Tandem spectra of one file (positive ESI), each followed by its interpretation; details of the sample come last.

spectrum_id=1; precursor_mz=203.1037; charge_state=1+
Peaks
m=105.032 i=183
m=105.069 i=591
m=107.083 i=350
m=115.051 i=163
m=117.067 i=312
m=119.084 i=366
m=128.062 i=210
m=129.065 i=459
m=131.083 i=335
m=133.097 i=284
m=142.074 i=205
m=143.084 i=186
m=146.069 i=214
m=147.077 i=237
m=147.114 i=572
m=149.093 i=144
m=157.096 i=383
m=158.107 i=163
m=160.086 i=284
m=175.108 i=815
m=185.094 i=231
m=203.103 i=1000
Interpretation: Losses from the precursor: CO to 175.108. Small ions: 146.069 C8H8N3+, 143.084 C11H11+, 105.069 C8H9+. Observed at 6.9 min. Energy setting: 14.

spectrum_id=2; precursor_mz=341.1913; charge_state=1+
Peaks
m=105.031 i=194
m=105.068 i=146 <C8H9+>
m=117.068 i=66 <C9H9+>
m=119.082 i=155
m=133.100 i=94 <C10H13+>
m=135.078 i=79 <C9H11O+>
m=135.113 i=56
m=147.078 i=82
m=147.114 i=212
m=148.117 i=54
m=157.099 i=98 <C12H13+>
m=159.112 i=68
m=161.091 i=102
m=173.057 i=270
m=175.109 i=766 <C10H16NaO+>
m=185.092 i=108
m=189.123 i=74 <C11H18NaO+>
m=203.104 i=1000 <C13H15O2+>
m=204.108 i=90
m=231.100 i=48
m=231.134 i=64
m=263.123 i=51
Interpretation: Tentative composition C16H30NaO6+. The call may need more than this one scan. Observed at 6.9 min. Energy setting: 25.

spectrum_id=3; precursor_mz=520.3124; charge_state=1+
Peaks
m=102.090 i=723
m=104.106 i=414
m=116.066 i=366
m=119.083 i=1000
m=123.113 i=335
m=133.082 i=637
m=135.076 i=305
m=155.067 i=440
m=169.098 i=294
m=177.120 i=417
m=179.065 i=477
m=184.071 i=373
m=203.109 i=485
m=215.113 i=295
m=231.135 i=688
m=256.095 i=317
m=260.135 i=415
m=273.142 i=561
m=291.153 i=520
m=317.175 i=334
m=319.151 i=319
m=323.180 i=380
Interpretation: Small ions: 104.106 C5H14NO+. Observed at 6.9 min. Energy setting: 39.

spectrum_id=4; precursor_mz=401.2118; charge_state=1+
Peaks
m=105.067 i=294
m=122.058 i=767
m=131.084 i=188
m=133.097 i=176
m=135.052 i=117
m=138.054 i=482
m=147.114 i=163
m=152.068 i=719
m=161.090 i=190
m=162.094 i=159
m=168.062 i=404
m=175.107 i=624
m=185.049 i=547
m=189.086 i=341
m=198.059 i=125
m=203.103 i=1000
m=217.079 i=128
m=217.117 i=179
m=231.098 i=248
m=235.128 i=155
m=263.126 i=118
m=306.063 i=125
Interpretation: Small ions: 161.090 C6H13N2O3+, 138.054 C7H8NO2+, 131.084 C10H11+. Observed at 6.9 min. Energy setting: 30.

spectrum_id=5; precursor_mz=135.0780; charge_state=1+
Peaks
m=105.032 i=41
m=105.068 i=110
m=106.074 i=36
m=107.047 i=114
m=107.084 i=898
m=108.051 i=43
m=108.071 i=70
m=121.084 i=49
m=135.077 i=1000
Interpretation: Losses from the precursor: CO to 107.084, C2H4 to 107.047, CH2O to 105.068. Observed at 6.9 min. Energy setting: 8.

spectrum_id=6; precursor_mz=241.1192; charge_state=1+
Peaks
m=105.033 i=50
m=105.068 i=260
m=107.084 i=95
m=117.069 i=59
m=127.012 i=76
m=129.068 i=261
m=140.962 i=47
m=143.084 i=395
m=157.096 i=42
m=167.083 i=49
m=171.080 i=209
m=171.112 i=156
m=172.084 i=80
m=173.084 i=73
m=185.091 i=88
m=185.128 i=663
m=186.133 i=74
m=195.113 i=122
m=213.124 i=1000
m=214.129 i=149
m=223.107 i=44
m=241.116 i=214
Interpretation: Losses from the precursor: CO to 213.124, CH2O2 to 195.113. Small ions: 143.084 C11H11+, 117.069 C9H9+. Observed at 6.9 min. Energy setting: 17.

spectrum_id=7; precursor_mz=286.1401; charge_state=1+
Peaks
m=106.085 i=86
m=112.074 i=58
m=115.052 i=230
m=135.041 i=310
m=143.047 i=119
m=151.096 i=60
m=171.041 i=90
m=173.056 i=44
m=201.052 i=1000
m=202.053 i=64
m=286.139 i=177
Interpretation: Tentative composition C17H20NO3+. This scan alone may not settle the call. Some main peaks are unassigned, so the spectrum may be mixed. Observed at 6.9 min. Energy setting: 20.

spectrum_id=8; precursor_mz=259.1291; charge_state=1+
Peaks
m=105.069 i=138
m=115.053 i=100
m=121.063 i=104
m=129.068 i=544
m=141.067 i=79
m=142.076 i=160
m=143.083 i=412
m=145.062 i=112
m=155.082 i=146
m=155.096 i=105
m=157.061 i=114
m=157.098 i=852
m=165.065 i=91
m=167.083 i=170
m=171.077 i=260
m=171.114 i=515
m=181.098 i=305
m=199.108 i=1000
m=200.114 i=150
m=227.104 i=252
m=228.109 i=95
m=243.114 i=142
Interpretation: Losses from the precursor: CH4O to 227.104, C2H4O2 to 199.108. Small ions: 129.068 C10H9+, 105.069 C8H9+. Observed at 7.0 min. Energy setting: 18.

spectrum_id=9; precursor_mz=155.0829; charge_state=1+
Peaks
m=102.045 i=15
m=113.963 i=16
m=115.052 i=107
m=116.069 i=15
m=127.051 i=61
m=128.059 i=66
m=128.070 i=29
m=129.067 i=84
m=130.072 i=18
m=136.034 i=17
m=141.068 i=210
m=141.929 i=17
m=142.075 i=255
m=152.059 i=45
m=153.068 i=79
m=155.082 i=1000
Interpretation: Tentative composition C10H12Na+. May be an in-source fragment. Observed at 7.0 min. Energy setting: 10.

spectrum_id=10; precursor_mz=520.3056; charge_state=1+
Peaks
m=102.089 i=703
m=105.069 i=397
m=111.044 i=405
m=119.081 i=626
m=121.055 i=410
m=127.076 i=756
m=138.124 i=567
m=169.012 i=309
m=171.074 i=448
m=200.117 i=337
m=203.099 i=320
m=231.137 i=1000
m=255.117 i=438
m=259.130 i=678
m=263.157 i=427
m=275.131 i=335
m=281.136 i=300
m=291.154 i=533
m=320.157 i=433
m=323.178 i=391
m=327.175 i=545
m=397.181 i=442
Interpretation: Small ions: 111.044 C6H7O2+, 105.069 C8H9+. Observed at 7.0 min. Energy setting: 39.

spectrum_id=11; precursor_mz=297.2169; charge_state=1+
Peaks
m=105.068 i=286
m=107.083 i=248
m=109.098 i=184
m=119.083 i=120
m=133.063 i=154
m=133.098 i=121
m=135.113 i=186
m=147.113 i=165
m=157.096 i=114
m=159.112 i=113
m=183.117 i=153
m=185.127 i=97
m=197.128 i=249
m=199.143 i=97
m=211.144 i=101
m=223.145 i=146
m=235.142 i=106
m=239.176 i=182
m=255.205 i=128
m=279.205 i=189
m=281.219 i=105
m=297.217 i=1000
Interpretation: Losses from the precursor: H2O to 279.205. Small ions: 105.068 C8H9+. Tentative formulas, best first: C19H30NaO+ 0.08. Observed at 7.0 min. Energy setting: 21.

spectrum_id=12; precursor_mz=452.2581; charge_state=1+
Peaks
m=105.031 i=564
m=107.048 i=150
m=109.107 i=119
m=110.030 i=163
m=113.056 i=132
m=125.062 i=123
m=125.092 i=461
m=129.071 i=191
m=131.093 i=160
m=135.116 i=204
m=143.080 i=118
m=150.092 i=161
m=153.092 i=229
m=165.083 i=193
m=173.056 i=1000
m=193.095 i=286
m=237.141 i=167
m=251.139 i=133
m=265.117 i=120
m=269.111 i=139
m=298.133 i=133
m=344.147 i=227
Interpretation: Small ions: 143.080 C6H11N2O2+, 135.116 C10H15+. Observed at 7.0 min. Energy setting: 34.

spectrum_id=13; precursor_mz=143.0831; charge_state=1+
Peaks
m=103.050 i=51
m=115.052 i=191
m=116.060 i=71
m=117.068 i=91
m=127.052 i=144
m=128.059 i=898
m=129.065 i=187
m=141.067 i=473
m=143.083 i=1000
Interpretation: Losses from the precursor: C2H4 to 115.052. Small ions: 117.068 C9H9+. Observed at 7.0 min. Energy setting: 9.

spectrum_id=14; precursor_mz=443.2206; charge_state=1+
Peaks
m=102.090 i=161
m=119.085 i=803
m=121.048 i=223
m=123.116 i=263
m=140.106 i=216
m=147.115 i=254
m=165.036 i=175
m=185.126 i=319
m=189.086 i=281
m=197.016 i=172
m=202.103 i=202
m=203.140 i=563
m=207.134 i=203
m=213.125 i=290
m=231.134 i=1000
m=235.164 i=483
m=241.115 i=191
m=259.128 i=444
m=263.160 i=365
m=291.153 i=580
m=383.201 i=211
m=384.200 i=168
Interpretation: Losses from the precursor: C2H4O2 to 383.201, C6H12O6 to 263.160. Small ions: 147.115 C11H15+, 123.116 C9H15+, 119.085 C9H11+. Observed at 7.0 min. Energy setting: 33.

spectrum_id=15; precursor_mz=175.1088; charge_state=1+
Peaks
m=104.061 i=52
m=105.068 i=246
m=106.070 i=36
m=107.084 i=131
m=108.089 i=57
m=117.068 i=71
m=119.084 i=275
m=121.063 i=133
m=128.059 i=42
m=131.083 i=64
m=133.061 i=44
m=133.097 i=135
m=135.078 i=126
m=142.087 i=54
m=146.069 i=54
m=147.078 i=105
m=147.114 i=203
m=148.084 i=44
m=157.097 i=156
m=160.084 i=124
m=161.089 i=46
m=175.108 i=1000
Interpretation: Losses from the precursor: H2O to 157.097, CO to 147.114, C2H4 to 147.078, C3H6 to 133.061. Small ions: 119.084 C9H11+, 117.068 C9H9+, 107.084 C8H11+. Observed at 7.0 min. Energy setting: 12.

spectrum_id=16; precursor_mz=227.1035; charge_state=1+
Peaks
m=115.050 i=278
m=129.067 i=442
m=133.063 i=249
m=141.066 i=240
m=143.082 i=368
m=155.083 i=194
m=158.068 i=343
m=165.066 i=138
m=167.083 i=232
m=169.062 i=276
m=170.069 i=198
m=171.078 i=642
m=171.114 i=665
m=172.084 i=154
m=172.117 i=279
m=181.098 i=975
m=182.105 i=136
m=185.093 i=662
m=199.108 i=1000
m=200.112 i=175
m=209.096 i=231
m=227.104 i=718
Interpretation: Tentative composition C15H15O2+. The call may need more than this one scan. Some main peaks are unassigned, so the spectrum may be mixed. Observed at 7.1 min. Energy setting: 15.7.

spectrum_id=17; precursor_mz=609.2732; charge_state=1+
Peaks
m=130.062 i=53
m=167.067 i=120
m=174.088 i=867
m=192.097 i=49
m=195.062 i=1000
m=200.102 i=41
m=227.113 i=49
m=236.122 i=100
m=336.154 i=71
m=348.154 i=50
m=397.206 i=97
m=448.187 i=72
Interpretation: Composition C33H41N2O9+; not identified further. Observed at 7.1 min. Energy setting: 46.

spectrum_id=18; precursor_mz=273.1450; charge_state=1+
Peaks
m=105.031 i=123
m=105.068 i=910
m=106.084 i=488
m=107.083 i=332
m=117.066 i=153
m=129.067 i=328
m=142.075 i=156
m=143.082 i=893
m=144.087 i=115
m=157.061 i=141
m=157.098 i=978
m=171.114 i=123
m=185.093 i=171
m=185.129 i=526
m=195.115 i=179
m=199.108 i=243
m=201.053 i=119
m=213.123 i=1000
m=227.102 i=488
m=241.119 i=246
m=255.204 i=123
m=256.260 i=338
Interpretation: Losses from the precursor: CH4O to 241.119. Observed at 7.1 min. Energy setting: 19.

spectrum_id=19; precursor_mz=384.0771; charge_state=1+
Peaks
m=107.070 i=81 <C4H11O3+>
m=138.052 i=1000 <C5H6N4O+•>
m=152.069 i=69 <C8H10NO2+>
m=153.074 i=81
m=200.035 i=249
Interpretation: Tentative composition C14H18N5O4S2+. The call may need more than this one scan. Observed at 7.1 min. Energy setting: 28.

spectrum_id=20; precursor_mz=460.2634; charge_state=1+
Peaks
m=107.083 i=207
m=111.042 i=45
m=119.084 i=1000 <C9H11+>
m=120.086 i=58
m=135.078 i=294
m=136.081 i=43
Interpretation: Composition C26H38NO6+; not identified further. This scan alone may not settle the call. Observed at 7.1 min. Energy setting: 34.

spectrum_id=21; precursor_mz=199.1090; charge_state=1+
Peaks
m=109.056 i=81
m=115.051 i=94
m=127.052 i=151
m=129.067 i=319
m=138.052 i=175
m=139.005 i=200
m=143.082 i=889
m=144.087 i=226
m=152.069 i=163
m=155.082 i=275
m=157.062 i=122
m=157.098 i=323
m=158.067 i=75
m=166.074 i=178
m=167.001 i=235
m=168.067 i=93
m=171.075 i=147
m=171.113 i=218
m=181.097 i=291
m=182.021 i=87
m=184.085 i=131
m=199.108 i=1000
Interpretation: Losses from the precursor: H2O to 181.097, CO to 171.113, C2H2O to 157.098, C3H6 to 157.062. Small ions: 127.052 C10H7+. Observed at 7.2 min. Energy setting: 13.

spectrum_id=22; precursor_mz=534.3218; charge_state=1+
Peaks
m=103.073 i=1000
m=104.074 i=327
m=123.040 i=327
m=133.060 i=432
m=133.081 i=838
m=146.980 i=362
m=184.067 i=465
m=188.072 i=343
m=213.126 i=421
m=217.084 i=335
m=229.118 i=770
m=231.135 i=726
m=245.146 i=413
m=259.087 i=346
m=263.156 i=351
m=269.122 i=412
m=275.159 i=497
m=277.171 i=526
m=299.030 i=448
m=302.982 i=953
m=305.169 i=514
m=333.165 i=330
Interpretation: No annotation. Observed at 7.2 min. Energy setting: 40.

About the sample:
Organism or sample type: Homo sapiens
MS platform: Agilent 6550 QTOF
Clinical group: unexplained infertility
Method: RPLC positive mode
Material: follicular fluid
Run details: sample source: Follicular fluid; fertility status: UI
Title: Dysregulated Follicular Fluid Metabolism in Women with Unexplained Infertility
